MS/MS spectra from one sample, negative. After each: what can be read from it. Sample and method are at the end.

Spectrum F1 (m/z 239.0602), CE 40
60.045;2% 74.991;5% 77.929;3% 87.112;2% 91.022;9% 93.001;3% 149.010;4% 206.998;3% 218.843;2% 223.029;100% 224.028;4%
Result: Candidate ion formulas, none certain: C8H15O6S- (66% of fragment height). If right, neutral C8H16O6S, [M-H]-. Under C8H15O6S-: peaks explained: 223.029 C7H11O6S-, 91.022 C3H7OS-, 74.991 C2H3OS-. tR 0.0 min.

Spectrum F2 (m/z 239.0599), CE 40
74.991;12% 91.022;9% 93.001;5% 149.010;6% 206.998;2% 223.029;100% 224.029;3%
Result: Candidate ion formulas, none certain: C8H15O6S- (70% of fragment height); C11H12ClN2O2- (39% of fragment height). If right, neutral C8H16O6S, [M-H]-. Under C8H15O6S-: fragment formulas: 223.029 C7H11O6S-, 149.010 C4H5O6-, 93.001 C2H5O2S-, 91.022 C3H7OS-, 74.991 C2H3OS-. tR 0.4 min.

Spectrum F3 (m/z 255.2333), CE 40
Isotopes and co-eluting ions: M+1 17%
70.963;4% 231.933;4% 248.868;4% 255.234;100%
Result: Ion formula probably C16H31O2-. tR 0.4 min.

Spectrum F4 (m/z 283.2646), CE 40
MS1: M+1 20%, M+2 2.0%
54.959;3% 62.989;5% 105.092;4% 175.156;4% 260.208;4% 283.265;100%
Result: Ion formula probably C18H35O2-. tR 0.4 min.

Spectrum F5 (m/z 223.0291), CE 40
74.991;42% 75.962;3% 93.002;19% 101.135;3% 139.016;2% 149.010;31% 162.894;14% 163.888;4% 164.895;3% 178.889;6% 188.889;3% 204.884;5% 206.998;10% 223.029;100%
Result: Reads as inorganic or metal-containing ion. This scan alone may not settle the call. tR 0.5 min.

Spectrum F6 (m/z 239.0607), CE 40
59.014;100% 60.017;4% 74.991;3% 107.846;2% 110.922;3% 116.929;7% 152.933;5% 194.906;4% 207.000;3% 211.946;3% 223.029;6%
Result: Candidate ion formulas, none certain: C8H15O6S- (48% of fragment height). tR 0.5 min.

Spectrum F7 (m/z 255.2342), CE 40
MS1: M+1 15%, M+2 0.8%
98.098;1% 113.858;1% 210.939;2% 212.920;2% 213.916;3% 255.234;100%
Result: Ion formula probably C16H31O2-. This scan alone may not settle the call. tR 0.5 min.

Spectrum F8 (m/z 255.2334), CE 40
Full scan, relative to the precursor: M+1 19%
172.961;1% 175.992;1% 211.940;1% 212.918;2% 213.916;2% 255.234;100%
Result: Ion formula probably C16H31O2-. tR 0.6 min.

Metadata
Sample origin: Mus musculus
MS platform: Thermo Q Exactive HF hybrid Orbitrap
Study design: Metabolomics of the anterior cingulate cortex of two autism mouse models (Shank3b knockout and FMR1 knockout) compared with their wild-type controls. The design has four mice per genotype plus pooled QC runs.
Material: anterior cingulate cortex
Genotype: FMR1 knockout
Run details: sample source: Anterior Cingulate Cortex
Data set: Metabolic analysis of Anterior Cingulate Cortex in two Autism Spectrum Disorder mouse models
